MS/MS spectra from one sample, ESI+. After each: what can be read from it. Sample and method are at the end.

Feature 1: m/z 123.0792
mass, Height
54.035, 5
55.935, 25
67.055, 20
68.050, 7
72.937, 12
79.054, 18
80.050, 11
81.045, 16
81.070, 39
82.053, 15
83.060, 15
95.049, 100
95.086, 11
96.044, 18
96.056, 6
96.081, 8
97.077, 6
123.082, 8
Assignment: Mass differences fit C2H4 to 95.049. By mass alone: 95.086 C7H11+, 83.060 C4H7N2+, 81.070 C6H9+, 81.045 C4H5N2+, 80.050 C5H6N+, 79.054 C6H7+, 68.050 C4H6N+, 67.055 C5H7+, 54.035 C3H4N+. It comes off at 4 s.

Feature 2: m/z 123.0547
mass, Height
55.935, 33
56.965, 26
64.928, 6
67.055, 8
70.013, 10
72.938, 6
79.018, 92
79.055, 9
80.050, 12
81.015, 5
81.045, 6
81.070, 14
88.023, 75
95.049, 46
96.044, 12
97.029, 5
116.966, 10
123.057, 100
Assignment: C6H7N2O+; most likely C6H6N2O as [M+H]+. No structure assigned. It comes off at 5 s.

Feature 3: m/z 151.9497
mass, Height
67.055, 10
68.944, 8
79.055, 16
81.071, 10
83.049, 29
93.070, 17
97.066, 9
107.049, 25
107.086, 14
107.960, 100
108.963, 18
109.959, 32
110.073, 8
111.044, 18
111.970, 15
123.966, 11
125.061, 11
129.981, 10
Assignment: Reads as inorganic or metal-containing ion. A better scan would help confirm this. (p = 0.78). It comes off at 9 s.

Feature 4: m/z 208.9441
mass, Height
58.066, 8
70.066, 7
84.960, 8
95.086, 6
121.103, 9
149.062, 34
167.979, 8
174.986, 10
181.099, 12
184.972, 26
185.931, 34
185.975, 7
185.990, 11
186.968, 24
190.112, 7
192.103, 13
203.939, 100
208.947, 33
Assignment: Reads as inorganic or metal-containing ion. (p = 0.80). It comes off at 13 s.

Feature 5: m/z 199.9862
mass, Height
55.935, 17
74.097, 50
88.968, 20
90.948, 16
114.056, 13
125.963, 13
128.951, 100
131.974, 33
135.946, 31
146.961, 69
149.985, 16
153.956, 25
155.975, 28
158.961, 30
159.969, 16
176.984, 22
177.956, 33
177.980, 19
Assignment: Reads as inorganic or metal-containing ion. (p = 0.80). It comes off at 19 s.

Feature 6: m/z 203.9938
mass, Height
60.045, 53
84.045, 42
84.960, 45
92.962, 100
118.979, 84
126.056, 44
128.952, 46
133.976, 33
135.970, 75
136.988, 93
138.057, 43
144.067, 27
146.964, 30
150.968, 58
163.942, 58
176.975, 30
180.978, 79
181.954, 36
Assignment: Reads as inorganic or metal-containing ion. (p = 0.80). It comes off at 19 s.

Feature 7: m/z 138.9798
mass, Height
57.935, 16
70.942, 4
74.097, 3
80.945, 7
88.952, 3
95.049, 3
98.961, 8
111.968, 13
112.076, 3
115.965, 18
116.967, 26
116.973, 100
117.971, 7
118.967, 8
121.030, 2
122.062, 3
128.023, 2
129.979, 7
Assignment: Reads as inorganic or metal-containing ion. (p = 0.80). It comes off at 20 s.

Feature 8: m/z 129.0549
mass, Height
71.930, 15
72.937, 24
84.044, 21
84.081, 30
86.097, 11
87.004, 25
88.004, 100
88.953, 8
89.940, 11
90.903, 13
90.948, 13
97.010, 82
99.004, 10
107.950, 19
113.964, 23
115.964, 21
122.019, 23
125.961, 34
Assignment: By mass alone: 84.044 C4H6NO+. It comes off at 20 s.

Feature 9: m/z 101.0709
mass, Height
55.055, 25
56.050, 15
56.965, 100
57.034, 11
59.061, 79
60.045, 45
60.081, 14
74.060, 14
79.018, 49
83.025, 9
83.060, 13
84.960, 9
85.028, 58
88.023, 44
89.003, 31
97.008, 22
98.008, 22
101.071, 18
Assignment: Ion formula C4H9N2O+; adduct and structure open. Much of the strong signal is not assigned to this ion. It comes off at 24 s.

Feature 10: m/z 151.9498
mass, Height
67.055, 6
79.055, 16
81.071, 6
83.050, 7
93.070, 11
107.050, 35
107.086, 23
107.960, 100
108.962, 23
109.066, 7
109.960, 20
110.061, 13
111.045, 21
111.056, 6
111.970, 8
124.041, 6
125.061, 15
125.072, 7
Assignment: Reads as inorganic or metal-containing ion. A better scan would help confirm this. (p = 0.78). It comes off at 51 s.

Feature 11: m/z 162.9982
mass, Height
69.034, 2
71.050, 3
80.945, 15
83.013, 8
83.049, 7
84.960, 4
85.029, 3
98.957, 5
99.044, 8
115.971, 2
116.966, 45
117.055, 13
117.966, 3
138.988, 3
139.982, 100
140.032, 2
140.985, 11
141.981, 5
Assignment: Reads as inorganic or metal-containing ion. (p = 0.80). It comes off at 75 s.

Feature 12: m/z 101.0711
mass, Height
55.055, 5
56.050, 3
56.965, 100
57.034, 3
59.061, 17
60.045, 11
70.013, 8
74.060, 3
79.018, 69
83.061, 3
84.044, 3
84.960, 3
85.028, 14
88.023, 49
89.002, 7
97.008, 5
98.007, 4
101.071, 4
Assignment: Best ion formula, uncertain: C4H9N2O+. A better scan would help confirm this. Much of the strong signal is not assigned to this ion. It comes off at 77 s.

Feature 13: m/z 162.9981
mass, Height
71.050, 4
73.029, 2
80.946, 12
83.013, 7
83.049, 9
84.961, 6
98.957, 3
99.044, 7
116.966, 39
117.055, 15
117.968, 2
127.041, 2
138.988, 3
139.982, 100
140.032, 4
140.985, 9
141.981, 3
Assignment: Reads as inorganic or metal-containing ion. (p = 0.80). It comes off at 98 s.

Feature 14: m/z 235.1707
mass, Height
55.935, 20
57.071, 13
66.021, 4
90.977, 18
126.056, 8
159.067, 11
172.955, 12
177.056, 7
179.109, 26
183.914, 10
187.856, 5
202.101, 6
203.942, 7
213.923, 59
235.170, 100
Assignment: Mass differences fit C4H8 to 179.109. By mass alone: 57.071 C4H9+. It comes off at 128 s.

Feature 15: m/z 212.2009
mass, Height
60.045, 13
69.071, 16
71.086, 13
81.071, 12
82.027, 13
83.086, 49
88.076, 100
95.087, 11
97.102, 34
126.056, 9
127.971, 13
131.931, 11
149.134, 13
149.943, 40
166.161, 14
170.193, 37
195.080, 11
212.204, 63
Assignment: By mass alone: 97.102 C7H13+, 95.087 C7H11+, 88.076 C4H10NO+, 83.086 C6H11+, 81.071 C6H9+, 71.086 C5H11+, 69.071 C5H9+, 60.045 C2H6NO+. It comes off at 145 s.

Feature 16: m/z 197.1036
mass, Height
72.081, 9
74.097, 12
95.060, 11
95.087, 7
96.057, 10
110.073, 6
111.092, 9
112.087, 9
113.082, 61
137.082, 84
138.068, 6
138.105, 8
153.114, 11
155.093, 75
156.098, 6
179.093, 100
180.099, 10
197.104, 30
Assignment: C8H13N4O2+; most likely C8H12N4O2 as [M+H]+. No structure assigned. (p = 0.86). It comes off at 177 s.
Peak assignments: 72.081 C4H10N+; 95.060 C5H7N2+; 96.057 C4H6N3+; 111.092 C6H11N2+ (loss of C2H2N2O2); 112.087 C5H10N3+ (loss of C3H3NO2); 113.082 C4H9N4+ (loss of C4H4O2); 137.082 C6H9N4+ (loss of C2H4O2); 153.114 C7H13N4+ (loss of CO2); 155.093 C6H11N4O+ (loss of C2H2O); 179.093 C8H11N4O+ (loss of H2O); 197.104 precursor

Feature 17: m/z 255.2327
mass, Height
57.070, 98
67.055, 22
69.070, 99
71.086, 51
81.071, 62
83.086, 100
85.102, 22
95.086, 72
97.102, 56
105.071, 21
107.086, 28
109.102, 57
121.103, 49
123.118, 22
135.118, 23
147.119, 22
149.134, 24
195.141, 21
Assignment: By mass alone: 123.118 C9H15+, 95.086 C7H11+, 85.102 C6H13+, 83.086 C6H11+, 81.071 C6H9+, 71.086 C5H11+, 69.070 C5H9+, 67.055 C5H7+, 57.070 C4H9+. It comes off at 182 s.

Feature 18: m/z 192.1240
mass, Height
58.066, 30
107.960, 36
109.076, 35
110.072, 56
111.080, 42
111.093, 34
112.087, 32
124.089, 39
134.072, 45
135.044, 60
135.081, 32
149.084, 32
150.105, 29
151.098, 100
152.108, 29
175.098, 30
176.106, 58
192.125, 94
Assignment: Best ion formula, uncertain: C9H14N5+. (p = 0.65). It comes off at 186 s.
Peak assignments: 58.066 C3H8N+; 109.076 C6H9N2+ (loss of C3H5N3); 110.072 C5H8N3+ (loss of C4H6N2); 112.087 C5H10N3+ (loss of C4H4N2); 134.072 C7H8N3+ (loss of C2H6N2); 151.098 C7H11N4+ (loss of C2H3N); 175.098 C9H11N4+ (loss of NH3); 176.106 C9H12N4+•; 192.125 precursor

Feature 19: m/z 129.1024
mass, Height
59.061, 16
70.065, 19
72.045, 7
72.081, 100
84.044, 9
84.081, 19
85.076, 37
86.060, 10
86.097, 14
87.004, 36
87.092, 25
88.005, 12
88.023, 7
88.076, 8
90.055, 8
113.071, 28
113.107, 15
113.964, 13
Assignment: C6H13N2O+; most likely C6H12N2O as [M+H]+. No structure assigned. (p = 0.74). It comes off at 191 s.
Peak assignments: 59.061 C2H7N2+ (loss of C4H6O); 70.065 C4H8N+ (loss of C2H5NO); 72.045 C3H6NO+ (loss of C3H7N); 72.081 C4H10N+ (loss of C2H3NO); 84.044 C4H6NO+ (loss of C2H7N); 84.081 C5H10N+ (loss of CH3NO); 85.076 C4H9N2+ (loss of C2H4O); 86.060 C4H8NO+ (loss of C2H5N); 86.097 C5H12N+ (loss of HNCO); 87.092 C4H11N2+ (loss of C2H2O); 88.076 C4H10NO+ (loss of C2H3N); 113.071 C5H9N2O+ (loss of CH4)

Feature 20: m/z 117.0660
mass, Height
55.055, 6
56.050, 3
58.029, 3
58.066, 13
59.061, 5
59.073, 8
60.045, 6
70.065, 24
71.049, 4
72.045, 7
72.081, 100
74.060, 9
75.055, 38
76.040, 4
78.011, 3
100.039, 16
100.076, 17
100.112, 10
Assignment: C4H9N2O2+; most likely C4H8N2O2 as [M+H]+. No structure assigned. Much of the strong signal is not assigned to this ion. It comes off at 194 s.

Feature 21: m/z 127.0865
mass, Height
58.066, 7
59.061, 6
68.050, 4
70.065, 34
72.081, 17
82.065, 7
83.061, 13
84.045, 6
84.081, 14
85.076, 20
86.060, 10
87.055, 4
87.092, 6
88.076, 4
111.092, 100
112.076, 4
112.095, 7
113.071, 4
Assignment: Ion formula C6H11N2O+; adduct and structure open. It comes off at 202 s.

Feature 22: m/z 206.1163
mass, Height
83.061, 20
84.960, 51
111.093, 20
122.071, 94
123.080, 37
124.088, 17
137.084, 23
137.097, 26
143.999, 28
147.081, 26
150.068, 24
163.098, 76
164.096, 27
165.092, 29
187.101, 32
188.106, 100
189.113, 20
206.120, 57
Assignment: Mass differences fit H2O to 188.106. By mass alone: 137.097 C9H13O+, 83.061 C4H7N2+. It comes off at 208 s.

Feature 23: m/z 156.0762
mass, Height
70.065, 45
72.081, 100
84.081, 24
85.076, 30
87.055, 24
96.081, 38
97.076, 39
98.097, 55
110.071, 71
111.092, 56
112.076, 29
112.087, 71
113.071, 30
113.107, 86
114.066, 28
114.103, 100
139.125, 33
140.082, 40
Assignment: Best ion formula, uncertain: C6H10N3O2+. It comes off at 211 s.

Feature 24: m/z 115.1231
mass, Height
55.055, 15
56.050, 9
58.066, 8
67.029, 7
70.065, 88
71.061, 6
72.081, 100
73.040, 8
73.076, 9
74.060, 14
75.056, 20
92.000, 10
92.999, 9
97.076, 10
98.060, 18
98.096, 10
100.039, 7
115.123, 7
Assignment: C6H15N2+; most likely C6H14N2 as [M+H]+. No structure assigned. (p = 0.89). It comes off at 214 s.
Peak assignments: 55.055 C4H7+ (loss of C2H8N2); 56.050 C3H6N+ (loss of C3H9N); 58.066 C3H8N+ (loss of C3H7N); 70.065 C4H8N+ (loss of C2H7N); 71.061 C3H7N2+ (loss of C3H8); 72.081 C4H10N+ (loss of C2H5N); 73.076 C3H9N2+ (loss of C3H6); 98.096 C6H12N+ (loss of NH3); 115.123 precursor

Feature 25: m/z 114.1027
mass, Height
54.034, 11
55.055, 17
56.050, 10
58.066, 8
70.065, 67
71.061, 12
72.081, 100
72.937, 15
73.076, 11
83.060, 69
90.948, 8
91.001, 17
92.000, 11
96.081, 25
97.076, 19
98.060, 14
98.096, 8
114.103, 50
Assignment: C5H12N3+; most likely C5H11N3 as [M+H]+. No structure assigned. (p = 0.89). It comes off at 224 s.
Peak assignments: 54.034 C3H4N+ (loss of C2H8N2); 55.055 C4H7+ (loss of CH5N3); 56.050 C3H6N+ (loss of C2H6N2); 58.066 C3H8N+ (loss of C2H4N2); 70.065 C4H8N+ (loss of CH4N2); 71.061 C3H7N2+ (loss of C2H5N); 72.081 C4H10N+ (loss of CH2N2); 73.076 C3H9N2+ (loss of C2H3N); 83.060 C4H7N2+ (loss of CH5N); 97.076 C5H9N2+ (loss of NH3); 114.103 precursor

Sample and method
MS platform: Q-Exactive
Run type: blank
Method: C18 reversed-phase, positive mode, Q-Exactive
Dataset: Mouse Blood Metabolites
